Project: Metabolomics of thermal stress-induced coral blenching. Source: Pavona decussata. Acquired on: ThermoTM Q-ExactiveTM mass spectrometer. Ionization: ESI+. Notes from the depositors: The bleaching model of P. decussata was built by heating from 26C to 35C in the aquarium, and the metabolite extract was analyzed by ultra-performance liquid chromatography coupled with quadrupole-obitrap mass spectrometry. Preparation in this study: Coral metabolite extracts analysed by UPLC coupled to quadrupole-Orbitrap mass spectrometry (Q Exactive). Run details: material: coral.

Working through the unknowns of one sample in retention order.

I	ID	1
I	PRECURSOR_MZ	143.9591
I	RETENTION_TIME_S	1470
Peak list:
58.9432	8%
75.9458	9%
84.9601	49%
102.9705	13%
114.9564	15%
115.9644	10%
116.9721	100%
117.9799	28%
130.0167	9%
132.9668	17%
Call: Likely inorganic or metal-containing ion.

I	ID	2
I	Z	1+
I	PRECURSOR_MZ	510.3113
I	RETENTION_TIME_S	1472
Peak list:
104.1071	6% "C5H14NO+"
132.0807	11% "C9H10N+"
136.0393	4% "C7H6NO2+"
184.0736	1%
248.1642	18% "C15H22NO2+"
249.1673	1%
398.1853	2%
510.3114	100% "C33H40N3O2+ (precursor)"
Call: Tentatively Cyasorb, CCCCCCCCOc1ccc(-c2nc(-c3ccc(C)cc3C)nc(-c3ccc(C)cc3C)n2)c(O)c1 (C33H39N3O2, [M+H]+).
Ranked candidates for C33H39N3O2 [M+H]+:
- Cyasorb, CCCCCCCCOc1ccc(-c2nc(-c3ccc(C)cc3C)nc(-c3ccc(C)cc3C)n2)c(O)c1 (0.52)
- CCCCC(CC)COc1ccc(-c2nc(-c3ccc(C)cc3C)nc(-c3ccc(C)cc3C)n2)c(O)c1 (0.04)
- not listed (0.44)

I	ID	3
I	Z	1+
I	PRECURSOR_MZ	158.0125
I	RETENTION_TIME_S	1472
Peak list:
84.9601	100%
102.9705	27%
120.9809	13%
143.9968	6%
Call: Reads as calcium adduct ion (CaC4H8NO3+).

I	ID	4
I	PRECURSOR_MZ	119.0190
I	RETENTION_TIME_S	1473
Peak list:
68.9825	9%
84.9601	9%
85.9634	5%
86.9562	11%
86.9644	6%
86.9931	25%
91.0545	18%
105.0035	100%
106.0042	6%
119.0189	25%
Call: Reads as magnesium adduct ion (MgC2H7O4+).

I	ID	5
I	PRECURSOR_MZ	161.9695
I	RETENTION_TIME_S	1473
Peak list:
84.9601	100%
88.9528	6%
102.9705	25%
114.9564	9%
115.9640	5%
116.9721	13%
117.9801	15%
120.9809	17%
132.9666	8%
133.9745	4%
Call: Likely inorganic or metal-containing ion.

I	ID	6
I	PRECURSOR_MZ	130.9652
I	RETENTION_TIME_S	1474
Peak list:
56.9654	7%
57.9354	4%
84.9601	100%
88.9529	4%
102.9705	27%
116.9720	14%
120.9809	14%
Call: Likely inorganic or metal-containing ion.

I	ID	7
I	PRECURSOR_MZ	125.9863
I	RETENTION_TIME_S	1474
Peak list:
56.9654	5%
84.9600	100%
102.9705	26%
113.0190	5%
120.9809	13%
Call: Reads as calcium adduct ion (CaC3H4NO2+).

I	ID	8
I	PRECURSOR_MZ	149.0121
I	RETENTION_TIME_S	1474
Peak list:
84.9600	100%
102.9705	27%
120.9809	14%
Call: Reads as calcium adduct ion (CaC3H9O4+).

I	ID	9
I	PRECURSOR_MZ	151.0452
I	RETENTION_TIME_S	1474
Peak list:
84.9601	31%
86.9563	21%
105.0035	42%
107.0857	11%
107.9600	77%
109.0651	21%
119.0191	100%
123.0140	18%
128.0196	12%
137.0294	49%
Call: Mass differences fit C2H4 to 123.0140, CH4O to 119.0191, C2H6O to 105.0035.

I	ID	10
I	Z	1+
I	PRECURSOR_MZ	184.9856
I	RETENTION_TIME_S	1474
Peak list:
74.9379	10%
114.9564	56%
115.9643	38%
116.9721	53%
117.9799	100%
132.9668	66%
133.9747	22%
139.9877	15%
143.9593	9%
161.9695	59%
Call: Likely inorganic or metal-containing ion.

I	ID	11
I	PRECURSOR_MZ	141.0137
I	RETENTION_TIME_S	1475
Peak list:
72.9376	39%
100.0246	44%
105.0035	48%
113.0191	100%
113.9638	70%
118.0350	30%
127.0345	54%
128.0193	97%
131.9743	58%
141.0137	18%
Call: Likely inorganic or metal-containing ion. This scan alone may not settle the call.

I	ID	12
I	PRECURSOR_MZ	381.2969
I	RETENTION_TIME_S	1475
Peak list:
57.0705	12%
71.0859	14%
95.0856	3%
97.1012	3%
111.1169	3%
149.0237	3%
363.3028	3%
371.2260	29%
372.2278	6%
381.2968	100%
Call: The ion is C21H42NaO4+. This ion alone may not settle the call.

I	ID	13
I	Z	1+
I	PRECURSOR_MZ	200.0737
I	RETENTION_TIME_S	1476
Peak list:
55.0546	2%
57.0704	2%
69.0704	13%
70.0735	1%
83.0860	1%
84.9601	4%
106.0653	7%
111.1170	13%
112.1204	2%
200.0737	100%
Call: By mass alone: 106.0653 C7H8N+, 83.0860 C6H11+, 69.0704 C5H9+, 57.0704 C4H9+, 55.0546 C4H7+.

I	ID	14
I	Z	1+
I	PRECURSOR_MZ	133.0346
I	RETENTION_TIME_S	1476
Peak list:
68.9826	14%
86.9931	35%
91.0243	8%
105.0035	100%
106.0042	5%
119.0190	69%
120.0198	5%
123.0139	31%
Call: Reads as magnesium adduct ion (MgC3H9O4+).

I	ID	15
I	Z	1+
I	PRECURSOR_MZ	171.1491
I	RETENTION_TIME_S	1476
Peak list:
55.0548	3% "C4H7+ loss of C5H12N2O"
69.0703	6% "C5H9+ loss of C4H10N2O"
72.0449	26% "C3H6NO+ loss of C6H13N"
83.0859	8% "C6H11+ loss of C3H8N2O"
84.9600	16%
89.0713	55% "C3H9N2O+ loss of C6H10"
102.9705	6%
171.1491	100% "C9H19N2O+ (precursor)"
Call: Tentatively 3-Cyclohexyl-1,1-dimethylurea, CN(C)C(=O)NC1CCCCC1 (C9H18N2O, [M+H]+).
Ranked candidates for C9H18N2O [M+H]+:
- 3-Cyclohexyl-1,1-dimethylurea, CN(C)C(=O)NC1CCCCC1 (0.62)
- not listed (0.38)

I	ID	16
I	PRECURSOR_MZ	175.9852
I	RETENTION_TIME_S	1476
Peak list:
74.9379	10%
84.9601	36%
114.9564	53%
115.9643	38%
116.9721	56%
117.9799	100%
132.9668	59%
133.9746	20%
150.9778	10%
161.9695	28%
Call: Likely inorganic or metal-containing ion.

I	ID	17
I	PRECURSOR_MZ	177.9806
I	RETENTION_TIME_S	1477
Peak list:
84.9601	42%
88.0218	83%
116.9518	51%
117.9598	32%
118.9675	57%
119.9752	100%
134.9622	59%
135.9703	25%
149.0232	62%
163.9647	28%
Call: Likely inorganic or metal-containing ion.

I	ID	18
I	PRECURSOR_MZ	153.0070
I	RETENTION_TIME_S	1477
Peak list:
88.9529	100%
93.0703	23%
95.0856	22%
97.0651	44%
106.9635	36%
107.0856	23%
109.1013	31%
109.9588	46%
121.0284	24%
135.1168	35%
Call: No confident match or formula.

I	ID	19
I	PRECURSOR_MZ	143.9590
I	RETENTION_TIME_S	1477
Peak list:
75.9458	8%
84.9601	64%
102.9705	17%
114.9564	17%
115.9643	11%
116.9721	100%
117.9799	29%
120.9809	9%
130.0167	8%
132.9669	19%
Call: Likely inorganic or metal-containing ion.

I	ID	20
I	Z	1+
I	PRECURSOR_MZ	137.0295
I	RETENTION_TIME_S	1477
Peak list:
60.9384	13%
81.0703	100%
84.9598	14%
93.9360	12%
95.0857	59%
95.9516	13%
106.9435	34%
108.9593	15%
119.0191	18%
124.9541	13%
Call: Mass differences fit H2O to 119.0191.

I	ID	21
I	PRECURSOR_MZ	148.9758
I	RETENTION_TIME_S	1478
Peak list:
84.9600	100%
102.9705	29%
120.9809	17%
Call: Mass differences fit CO to 120.9809, CH2O2 to 102.9705, CH2O2 + H2O to 84.9600.

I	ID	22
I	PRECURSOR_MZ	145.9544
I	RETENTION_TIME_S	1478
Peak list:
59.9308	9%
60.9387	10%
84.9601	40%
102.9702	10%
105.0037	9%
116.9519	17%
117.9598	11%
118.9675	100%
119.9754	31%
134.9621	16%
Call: Likely inorganic or metal-containing ion.

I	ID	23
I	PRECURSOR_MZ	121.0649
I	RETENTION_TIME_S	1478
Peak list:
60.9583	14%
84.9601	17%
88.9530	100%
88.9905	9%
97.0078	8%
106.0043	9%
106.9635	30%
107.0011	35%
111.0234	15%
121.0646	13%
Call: Tentative composition C8H9O+. This spectrum alone may not be enough to confirm it. Much of the strong signal is not assigned to this ion.

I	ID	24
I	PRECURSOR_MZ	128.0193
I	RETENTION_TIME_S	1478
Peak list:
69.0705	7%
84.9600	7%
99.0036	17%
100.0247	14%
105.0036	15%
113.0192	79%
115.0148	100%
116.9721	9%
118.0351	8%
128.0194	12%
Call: Mass differences fit CO to 100.0247.

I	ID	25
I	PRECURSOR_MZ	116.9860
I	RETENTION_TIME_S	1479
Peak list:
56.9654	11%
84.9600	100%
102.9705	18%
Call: Likely inorganic or metal-containing ion.

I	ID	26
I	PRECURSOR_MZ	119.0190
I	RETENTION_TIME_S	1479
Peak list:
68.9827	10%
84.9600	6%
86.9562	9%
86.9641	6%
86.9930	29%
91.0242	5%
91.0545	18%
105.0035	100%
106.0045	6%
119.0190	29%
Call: Reads as magnesium adduct ion (MgC2H7O4+).

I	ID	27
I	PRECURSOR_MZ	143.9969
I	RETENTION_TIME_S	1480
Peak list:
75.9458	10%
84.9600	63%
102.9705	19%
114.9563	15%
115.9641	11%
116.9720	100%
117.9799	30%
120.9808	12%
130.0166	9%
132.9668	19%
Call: Likely inorganic or metal-containing ion.

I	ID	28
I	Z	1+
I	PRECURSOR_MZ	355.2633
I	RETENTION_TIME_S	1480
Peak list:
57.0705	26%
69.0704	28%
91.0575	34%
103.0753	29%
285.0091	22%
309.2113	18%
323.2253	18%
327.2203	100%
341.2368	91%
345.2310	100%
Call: Tentative composition C24H35O2+. This spectrum alone may not be enough to confirm it.

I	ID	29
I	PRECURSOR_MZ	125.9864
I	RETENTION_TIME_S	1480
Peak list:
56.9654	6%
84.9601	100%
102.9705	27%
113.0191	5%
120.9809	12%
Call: Reads as calcium adduct ion (CaC3H4NO2+).

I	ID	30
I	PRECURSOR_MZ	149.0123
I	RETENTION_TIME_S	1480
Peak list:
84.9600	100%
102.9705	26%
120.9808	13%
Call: Reads as calcium adduct ion (CaC3H9O4+).

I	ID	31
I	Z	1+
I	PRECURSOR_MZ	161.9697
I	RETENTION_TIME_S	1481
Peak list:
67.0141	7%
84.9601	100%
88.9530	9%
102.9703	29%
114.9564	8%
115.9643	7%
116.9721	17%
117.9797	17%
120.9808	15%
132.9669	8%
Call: Likely inorganic or metal-containing ion.

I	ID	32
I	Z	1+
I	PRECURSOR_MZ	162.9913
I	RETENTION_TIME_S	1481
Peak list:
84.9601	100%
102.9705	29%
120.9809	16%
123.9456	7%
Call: Likely inorganic or metal-containing ion.

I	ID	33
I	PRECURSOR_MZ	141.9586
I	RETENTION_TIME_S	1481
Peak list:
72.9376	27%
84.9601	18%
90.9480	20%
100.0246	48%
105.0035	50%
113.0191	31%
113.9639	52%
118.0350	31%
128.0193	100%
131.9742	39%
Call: Reads as iron adduct ion (FeC3H4NO2+).

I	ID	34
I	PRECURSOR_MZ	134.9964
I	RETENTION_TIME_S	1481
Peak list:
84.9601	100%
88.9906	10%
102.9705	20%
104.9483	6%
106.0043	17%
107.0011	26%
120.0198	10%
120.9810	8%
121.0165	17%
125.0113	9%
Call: Likely metal adduct ion.
